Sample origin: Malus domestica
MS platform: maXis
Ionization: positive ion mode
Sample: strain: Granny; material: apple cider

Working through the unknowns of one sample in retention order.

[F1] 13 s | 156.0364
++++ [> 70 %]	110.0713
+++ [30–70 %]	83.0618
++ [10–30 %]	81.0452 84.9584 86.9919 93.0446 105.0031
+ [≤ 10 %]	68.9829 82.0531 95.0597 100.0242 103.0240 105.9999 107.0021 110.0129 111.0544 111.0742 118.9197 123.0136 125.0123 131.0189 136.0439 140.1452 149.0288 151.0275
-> Small ions: 95.0597 C5H7N2+, 93.0446 C5H5N2+.

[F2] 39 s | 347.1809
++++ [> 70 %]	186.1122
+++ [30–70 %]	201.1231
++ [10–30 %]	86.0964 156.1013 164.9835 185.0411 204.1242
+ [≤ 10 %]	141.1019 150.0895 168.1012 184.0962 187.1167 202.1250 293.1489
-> Mass differences fit C6H10O4 to 201.1231. Ranked ion formulas (unconfirmed): C15H27N2O7+ (score 0.83, explains 60%). The first would be C15H26N2O7 as [M+H]+. If C15H27N2O7+: fragments: 293.1489 C15H21N2O4+, 201.1231 C9H17N2O3+, 186.1122 C9H16NO3+, 185.0411 C3H9N2O7+, 184.0962 C9H14NO3+, 168.1012 C9H14NO2+, 156.1013 C8H14NO2+, 141.1019 C7H13N2O+, 86.0964 C5H12N+.

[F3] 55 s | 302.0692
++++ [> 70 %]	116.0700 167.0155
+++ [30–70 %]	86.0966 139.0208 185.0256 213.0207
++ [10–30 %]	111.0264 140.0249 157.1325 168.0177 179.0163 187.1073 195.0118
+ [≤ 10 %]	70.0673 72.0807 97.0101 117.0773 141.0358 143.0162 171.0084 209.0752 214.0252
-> Small ions: 116.0700 C5H10NO2+, 86.0966 C5H12N+, 72.0807 C4H10N+. Commonly read as 86.0966 (leucine or isoleucine immonium), though other structures fit. Ranked ion formulas (unconfirmed): C12H16NO6S+ (score 0.44, explains 62%).

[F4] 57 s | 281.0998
++++ [> 70 %]	136.0616 [C5H6N5+ loss of C5H7NO4]
+++ [30–70 %]	162.0404 [C6H4N5O+ loss of C4H9NO3]
++ [10–30 %]	119.0332 [C4H7O4+ loss of C6H6N6]
+ [≤ 10 %]	130.9996 137.0453 [C5H5N4O+ loss of C5H8N2O3] 137.0665 149.0166 163.0422 164.9848 208.9861
-> Tentatively 3-hydroxy-2-(7H-purin-6-ylcarbamoylamino)butanoic acid, CC(O)C(NC(=O)Nc1ncnc2nc[nH]c12)C(=O)O (C10H12N6O4, [M+H]+).
Chance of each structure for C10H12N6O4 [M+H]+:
- 3-hydroxy-2-(7H-purin-6-ylcarbamoylamino)butanoic acid, CC(O)C(NC(=O)Nc1ncnc2nc[nH]c12)C(=O)O: 0.63
- other: 0.37

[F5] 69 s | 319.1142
++++ [> 70 %]	158.0966 [C11H12N+ loss of CH7NO8] 165.0536 [C9H9O3+ loss of C3H10N2O5]
+++ [30–70 %]	98.0595 [C5H8NO+] 144.0652 [C6H10NO3+ loss of C6H9NO5]
++ [10–30 %]	120.0807 [C8H10N+ loss of C4H9NO8] 123.0439 [C7H7O2+ loss of C5H12N2O6] 130.0665 143.0735 [C10H9N+•] 147.0440 [C9H7O2+ loss of C3H12N2O6] 155.0818 [C7H11N2O2+ loss of C5H8O6] 159.0962 166.0523 [C11H6N2+•] 168.0795 185.1080
+ [≤ 10 %]	70.0666 115.0484 116.0350 [C4H6NO3+] 143.0468 149.0121 154.9817 [C2H3O8+ loss of C10H16N2] 156.0804 [C11H10N+ loss of CH9NO8] 161.0586 [C10H9O2+ loss of C2H10N2O6] 162.9923 167.0191 [C4H7O7+ loss of C8H12N2O] 170.0605 [C11H8NO+ loss of CH11NO7] 170.0930 179.0681 190.9621 199.0059 207.0648 [C11H11O4+ loss of CH8N2O4] 208.0656 212.0533 216.0860 [C9H14NO5+ loss of C3H5NO3] 229.0167 233.0412 275.1073
-> Likely formula C12H18N2O8 ([M+H]+, ion C12H19N2O8+). A better scan would help confirm this.

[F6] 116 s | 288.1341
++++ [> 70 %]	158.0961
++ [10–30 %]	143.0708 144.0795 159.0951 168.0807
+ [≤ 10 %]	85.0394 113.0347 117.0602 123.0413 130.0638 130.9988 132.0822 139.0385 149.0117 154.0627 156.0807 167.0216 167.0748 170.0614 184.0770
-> Small ions: 158.0961 C11H12N+, 156.0807 C11H10N+, 139.0385 C7H7O3+, 113.0347 C4H5N2O2+. Ranked ion formulas (unconfirmed): C15H18N3O3+ (score 0.38, explains 42%).

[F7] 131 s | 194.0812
++++ [> 70 %]	91.0539 [C7H7+ loss of C3H5NO3]
++ [10–30 %]	107.0474 116.9622 135.0444 [C8H7O2+ loss of C2H5NO] 164.9833
+ [≤ 10 %]	72.9379 128.9854 134.9754 149.0134 152.9822
-> Best ion formula, uncertain: C10H12NO3+. The call may need more than this one scan.

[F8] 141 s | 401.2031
++++ [> 70 %]	159.0757 [C6H11N2O3+] 197.1284 [C10H17N2O2+]
+++ [30–70 %]	120.0665
++ [10–30 %]	86.0984 129.0652 [C5H9N2O2+] 177.0876 [C6H13N2O4+] 225.1232 [C11H17N2O3+ loss of C6H12N2O4]
+ [≤ 10 %]	84.0432 102.0563 121.0714 130.0490 [C5H8NO3+] 131.0815 [C5H11N2O2+] 149.0119 160.0804 165.0539 [C9H9O3+] 198.1273 [C14H16N+] 383.1917 [C17H27N4O6+ loss of H2O]
-> Likely formula C17H28N4O7 ([M+H]+, ion C17H29N4O7+). Class: Polypeptides.
Chance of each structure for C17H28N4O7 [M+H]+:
- CCC(C)C(NC(=O)C1CCC(=O)N1)C(=O)NCC(=O)NC(C(=O)O)C(C)O (in silico): 0.08
- CC(C)CC(NC(=O)C1CCC(=O)N1)C(=O)NCC(=O)NC(C(=O)O)C(C)O (in silico): 0.04
- other: 0.88

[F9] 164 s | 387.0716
++++ [> 70 %]	191.0333 [C10H7O4+ loss of C9H8O5] 217.0118 235.0223 [C11H7O6+ loss of C8H8O3]
+++ [30–70 %]	123.0430 [C7H7O2+] 297.0621
++ [10–30 %]	123.0790 131.0013 137.0235 [C7H5O3+] 149.0127 149.0963 167.0225 177.0201 189.0175 195.0314 207.1376 218.0183 223.0256 231.0294 [C12H7O5+ loss of C7H8O4] 241.0365 247.0246 251.0586 279.0555 387.0738 [C19H15O9+ (precursor)]
+ [≤ 10 %]	95.0844 102.0895 119.0483 [C8H7O+] 119.0863 135.1162 147.0441 [C9H7O2+] 161.1318 165.0602 165.1275 189.1297 190.0180 192.0351 205.0213
-> Likely formula C19H14O9 ([M+H]+, ion C19H15O9+).
Chance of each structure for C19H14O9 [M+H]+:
- O=C(O)c1cc(=O)oc2cc(O)c3c(c12)OC(c1ccc(O)c(O)c1)C(O)C3: 0.43
- O=C(O)c1cc(=O)oc2c3c(cc(O)c12)OC(c1ccc(O)c(O)c1)C(O)C3 (in silico): 0.04
- other: 0.53

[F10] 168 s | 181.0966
++++ [> 70 %]	135.0910 [C8H11N2+ loss of CH2O2] 136.0991 [C8H12N2+•]
+++ [30–70 %]	121.0750 [C7H9N2+ loss of C2H4O2] 122.0828 [C7H10N2+•] 181.0975 [C9H13N2O2+ (precursor)]
++ [10–30 %]	92.0500 [C6H6N+ loss of C3H7NO2] 107.0604 [C6H7N2+ loss of C3H6O2] 120.0691 125.0714 [C6H9N2O+ loss of C3H4O] 152.1064 163.0853 [C9H11N2O+ loss of H2O]
+ [≤ 10 %]	91.0541 [C7H7+ loss of C2H6N2O2] 94.0629 106.0647 [C7H8N+ loss of C2H5NO2] 119.0707 123.0841 130.0664 137.1026 167.0031
-> Best ion formula, uncertain: C9H13N2O2+. The call may need more than this one scan.

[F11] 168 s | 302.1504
++++ [> 70 %]	159.0913 [C10H11N2+ loss of C6H9NO3]
+++ [30–70 %]	132.0804 [C9H10N+ loss of C7H10N2O3]
++ [10–30 %]	130.0647 [C9H8N+ loss of C7H12N2O3] 170.0595 [C11H8NO+ loss of C5H12N2O2]
+ [≤ 10 %]	70.0668 114.0561 116.0700 [C5H10NO2+ loss of C11H10N2O] 125.0672 142.0645 [C10H8N+ loss of C6H12N2O3] 144.0803 [C10H10N+ loss of C6H10N2O3] 145.0503 160.0934 202.1071 285.1237 [C16H17N2O3+ loss of NH3]
-> Likely trp-pro, NC(Cc1c[nH]c2ccccc12)C(=O)N1CCCC1C(=O)O or a close isomer (C16H19N3O3, [M+H]+).
Chance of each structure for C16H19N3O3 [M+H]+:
- trp-pro, NC(Cc1c[nH]c2ccccc12)C(=O)N1CCCC1C(=O)O: 0.83
- other: 0.17

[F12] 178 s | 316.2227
++++ [> 70 %]	165.0539 [C9H9O3+ loss of C6H21N3O]
+++ [30–70 %]	86.0966 [C5H12N+] 123.0433 [C7H7O2+ loss of C8H23N3O2] 188.0704
++ [10–30 %]	146.0607 [C9H8NO+ loss of C6H22N2O3] 147.0439 [C9H7O2+ loss of C6H23N3O2] 153.0524 [C6H7N3O2+•] 157.1341 [C8H17N2O+ loss of C7H13NO3] 159.0909 [C10H11N2+ loss of C5H19NO4] 166.0585 207.0641
+ [≤ 10 %]	102.0909 [C5H12NO+] 123.1163 [C9H15+ loss of C6H15N3O4] 132.0796 [C9H10N+ loss of C6H20N2O4] 144.0803 [C10H10N+ loss of C5H20N2O4] 144.0990 149.0128 149.0564 [C4H9N2O4+ loss of C11H21N] 158.1379 161.0583 171.0506 179.0688 189.0572 205.0970 219.0165
-> Likely formula C15H29N3O4 ([M+H]+, ion C15H30N3O4+).

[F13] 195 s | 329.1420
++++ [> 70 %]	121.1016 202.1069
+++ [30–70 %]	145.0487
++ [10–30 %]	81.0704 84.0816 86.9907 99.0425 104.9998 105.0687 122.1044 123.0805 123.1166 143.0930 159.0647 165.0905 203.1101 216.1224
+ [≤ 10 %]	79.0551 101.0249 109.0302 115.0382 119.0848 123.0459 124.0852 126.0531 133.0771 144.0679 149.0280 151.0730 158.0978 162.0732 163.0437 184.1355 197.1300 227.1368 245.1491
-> Small ions: 123.1166 C9H15+, 123.0805 C8H11O+, 119.0848 C9H11+, 115.0382 C5H7O3+.

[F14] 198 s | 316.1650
++++ [> 70 %]	158.0961 [C11H12N+ loss of C6H10N2O3]
++ [10–30 %]	123.0432 [C7H7O2+ loss of C10H15N3O] 143.0716 144.0820 159.0965 165.0547 [C9H9O3+ loss of C8H13N3] 168.0805 [C12H10N+ loss of C5H12N2O3]
+ [≤ 10 %]	85.0395 [C3H5N2O+] 113.0349 [C4H5N2O2+] 119.0464 123.1163 [C9H15+ loss of C8H7N3O3] 130.0647 [C9H8N+ loss of C8H14N2O3] 132.0789 133.0659 145.0482 147.0451 166.0561 169.0835 170.0599 [C11H8NO+ loss of C6H14N2O2] 170.0964 [C12H12N+ loss of C5H10N2O3] 179.0716 184.0751 [C12H10NO+ loss of C5H12N2O2] 185.1072 [C12H13N2+ loss of C5H9NO3] 196.0754 [C13H10NO+ loss of C4H12N2O2] 202.1073 207.0650
-> Likely formula C17H21N3O3 ([M+H]+, ion C17H22N3O3+).

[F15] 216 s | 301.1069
++++ [> 70 %]	107.0487 [C7H7O+ loss of C10H10O4]
+++ [30–70 %]	177.0551 [C10H9O3+ loss of C7H8O2] 195.0650 [C10H11O4+ loss of C7H6O]
++ [10–30 %]	153.0549 [C8H9O3+ loss of C9H8O2]
+ [≤ 10 %]	108.0517 135.0395 145.0531 149.0588 [C9H9O2+ loss of C8H8O3] 179.0362 202.1049 203.0693 [C12H11O3+ loss of C5H6O2] 231.0669 231.0909
-> Likely formula C17H16O5 ([M+H]+, ion C17H17O5+).

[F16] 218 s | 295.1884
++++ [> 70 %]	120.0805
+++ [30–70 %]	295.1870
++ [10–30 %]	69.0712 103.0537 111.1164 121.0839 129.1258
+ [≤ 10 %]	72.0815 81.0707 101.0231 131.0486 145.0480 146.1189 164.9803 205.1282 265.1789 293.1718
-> Small ions: 120.0805 C8H10N+, 111.1164 C8H15+, 103.0537 C8H7+. Commonly read as 120.0805 (phenylalanine immonium), though other structures fit.

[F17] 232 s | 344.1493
++++ [> 70 %]	107.0494 [C7H7O+]
+++ [30–70 %]	221.0803 [C12H13O4+ loss of C7H9NO] 253.0872 [C19H11N+•] 285.1122 [C17H17O4+ loss of C2H5NO]
++ [10–30 %]	157.1344 160.1341 161.0592 [C10H9O2+ loss of C9H13NO3] 179.0707 [C10H11O3+ loss of C9H11NO2] 207.0660 225.0899 [C15H13O2+ loss of C4H9NO3] 327.1207 344.1466 [C19H22NO5+ (precursor)]
+ [≤ 10 %]	86.0958 [C5H12N+] 105.0009 123.1154 137.0584 145.0494 [C6H9O4+ loss of C13H13NO] 165.0187 [C8H5O4+ loss of C11H17NO] 175.0752 [C11H11O2+ loss of C8H11NO3] 193.0698 196.0951 197.0999 202.1078 [C9H16NO4+ loss of C10H6O] 203.0694 [C12H11O3+ loss of C7H11NO2] 204.9766 209.0787 222.0818 233.0755 238.0659 254.0912 260.0797 267.1024 286.1180 295.0983 309.1092 310.2331
-> Likely formula C19H21NO5 ([M+H]+, ion C19H22NO5+).
